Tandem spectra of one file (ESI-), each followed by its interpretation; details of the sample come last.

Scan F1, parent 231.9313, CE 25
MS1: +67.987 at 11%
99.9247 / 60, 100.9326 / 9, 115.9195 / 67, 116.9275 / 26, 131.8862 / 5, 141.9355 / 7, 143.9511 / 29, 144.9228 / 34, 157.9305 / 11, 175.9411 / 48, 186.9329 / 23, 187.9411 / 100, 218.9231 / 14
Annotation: Reads as inorganic or metal-containing ion. Estimated probability 0.80. tR 1419 s.

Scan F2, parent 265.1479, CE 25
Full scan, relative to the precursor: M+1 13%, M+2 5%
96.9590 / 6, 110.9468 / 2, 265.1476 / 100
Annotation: Reads as inorganic or metal-containing ion. A better scan would help confirm this. Estimated probability 0.78. tR 1420 s.

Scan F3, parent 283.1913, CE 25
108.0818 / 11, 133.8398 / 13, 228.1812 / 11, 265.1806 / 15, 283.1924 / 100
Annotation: Composition C16H27O4-; not identified further. A better scan would help confirm this. The spectrum may be mixed. tR 1419 s.

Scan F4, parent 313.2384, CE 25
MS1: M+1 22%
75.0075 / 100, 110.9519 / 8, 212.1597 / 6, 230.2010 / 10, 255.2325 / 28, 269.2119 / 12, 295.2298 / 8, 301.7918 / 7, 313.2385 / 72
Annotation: Likely formula C18H34O4 ([M-H]-, ion C18H33O4-). tR 1420 s.

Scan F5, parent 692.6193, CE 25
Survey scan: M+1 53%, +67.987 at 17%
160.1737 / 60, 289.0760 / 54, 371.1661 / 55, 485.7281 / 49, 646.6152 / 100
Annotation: Tentative composition C43H82NO5-. tR 1421 s.

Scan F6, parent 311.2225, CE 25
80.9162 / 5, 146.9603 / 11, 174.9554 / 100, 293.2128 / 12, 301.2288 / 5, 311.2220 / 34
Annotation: Tentative composition C18H31O4-. Much of the strong signal is not assigned to this ion. The spectrum may be mixed. tR 1420 s.

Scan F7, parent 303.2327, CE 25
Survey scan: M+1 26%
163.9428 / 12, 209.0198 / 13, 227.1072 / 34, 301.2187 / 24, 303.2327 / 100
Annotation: Composition C20H31O2-; not identified further. A better scan would help confirm this. tR 1418 s.

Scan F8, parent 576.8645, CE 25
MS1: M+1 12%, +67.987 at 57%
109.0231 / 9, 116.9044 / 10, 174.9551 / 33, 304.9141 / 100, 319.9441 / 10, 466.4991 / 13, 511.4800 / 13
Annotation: Reads as inorganic or metal-containing ion. Estimated probability 0.65. tR 1420 s.

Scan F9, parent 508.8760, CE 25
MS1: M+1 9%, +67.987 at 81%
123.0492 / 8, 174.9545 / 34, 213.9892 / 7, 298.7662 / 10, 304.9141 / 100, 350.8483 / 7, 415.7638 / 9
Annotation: Reads as inorganic or metal-containing ion. Estimated probability 0.65. tR 1418 s.

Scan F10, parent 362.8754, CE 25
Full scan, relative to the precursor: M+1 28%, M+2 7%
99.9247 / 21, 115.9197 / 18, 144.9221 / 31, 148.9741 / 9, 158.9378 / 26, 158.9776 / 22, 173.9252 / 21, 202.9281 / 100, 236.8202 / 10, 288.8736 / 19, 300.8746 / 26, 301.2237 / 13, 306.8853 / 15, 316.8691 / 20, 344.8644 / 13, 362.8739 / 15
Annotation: Reads as inorganic or metal-containing ion. Estimated probability 0.80. tR 1422 s.

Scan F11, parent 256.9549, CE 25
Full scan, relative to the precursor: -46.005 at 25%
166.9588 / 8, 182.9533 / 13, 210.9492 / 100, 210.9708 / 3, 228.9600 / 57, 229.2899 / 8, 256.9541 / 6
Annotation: Reads as inorganic or metal-containing ion. Estimated probability 0.80. tR 1421 s.

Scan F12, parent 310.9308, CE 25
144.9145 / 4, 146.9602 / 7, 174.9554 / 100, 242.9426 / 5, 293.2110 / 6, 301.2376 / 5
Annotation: Reads as inorganic or metal-containing ion. Estimated probability 0.80. The spectrum may be mixed. tR 1421 s.

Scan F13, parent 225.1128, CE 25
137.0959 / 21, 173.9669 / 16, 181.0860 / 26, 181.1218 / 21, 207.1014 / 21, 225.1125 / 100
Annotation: Tentative composition C12H17O4-. A better scan would help confirm this. The spectrum may be mixed. tR 1423 s.

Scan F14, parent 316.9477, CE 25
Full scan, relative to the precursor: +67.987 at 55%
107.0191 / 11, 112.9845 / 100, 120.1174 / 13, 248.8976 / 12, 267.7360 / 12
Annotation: Reads as inorganic or metal-containing ion. Estimated probability 0.65. tR 1422 s.

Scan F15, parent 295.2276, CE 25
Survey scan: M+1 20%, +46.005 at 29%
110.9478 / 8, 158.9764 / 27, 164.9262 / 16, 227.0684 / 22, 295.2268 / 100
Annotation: Tentative composition C18H31O3-. Another ion of the same compound would help confirm this. tR 1419 s.

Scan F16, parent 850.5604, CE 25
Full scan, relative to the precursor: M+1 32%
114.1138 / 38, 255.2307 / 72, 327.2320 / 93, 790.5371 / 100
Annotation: A weak lead: PE 40:6, C45H78NO8P, [M+CH3COO]-. Estimated probability 0.51. tR 1421 s.
Peak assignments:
790.5371 = C45H77NO8P-
327.2320 = C22H31O2-

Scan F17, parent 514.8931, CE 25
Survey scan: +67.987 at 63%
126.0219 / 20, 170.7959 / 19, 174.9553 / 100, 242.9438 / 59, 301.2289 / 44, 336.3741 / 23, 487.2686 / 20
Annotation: Reads as inorganic or metal-containing ion. A better scan would help confirm this. Estimated probability 0.78. tR 1420 s.

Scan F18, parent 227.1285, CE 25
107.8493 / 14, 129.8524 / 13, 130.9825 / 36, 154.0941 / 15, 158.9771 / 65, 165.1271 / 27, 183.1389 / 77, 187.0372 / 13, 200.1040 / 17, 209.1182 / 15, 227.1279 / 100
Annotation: Composition C12H19O4-; not identified further. A better scan would help confirm this. The spectrum may be mixed. tR 1421 s.

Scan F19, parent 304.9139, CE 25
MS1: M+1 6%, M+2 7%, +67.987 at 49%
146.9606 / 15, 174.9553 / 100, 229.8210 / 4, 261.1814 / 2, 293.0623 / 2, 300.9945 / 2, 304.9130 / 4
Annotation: Reads as inorganic or metal-containing ion. Estimated probability 0.65. tR 1419 s.

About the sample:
Instrument: Thermo Q Exactive Plus Orbitrap
Preparation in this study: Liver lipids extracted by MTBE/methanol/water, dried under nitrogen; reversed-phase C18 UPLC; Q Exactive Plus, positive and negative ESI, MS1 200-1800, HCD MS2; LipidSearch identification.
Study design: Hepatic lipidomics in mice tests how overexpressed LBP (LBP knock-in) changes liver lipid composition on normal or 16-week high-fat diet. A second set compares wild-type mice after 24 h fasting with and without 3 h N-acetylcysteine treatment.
Run type: pooled QC
Method: negative mode, reversed phase C18
Sample: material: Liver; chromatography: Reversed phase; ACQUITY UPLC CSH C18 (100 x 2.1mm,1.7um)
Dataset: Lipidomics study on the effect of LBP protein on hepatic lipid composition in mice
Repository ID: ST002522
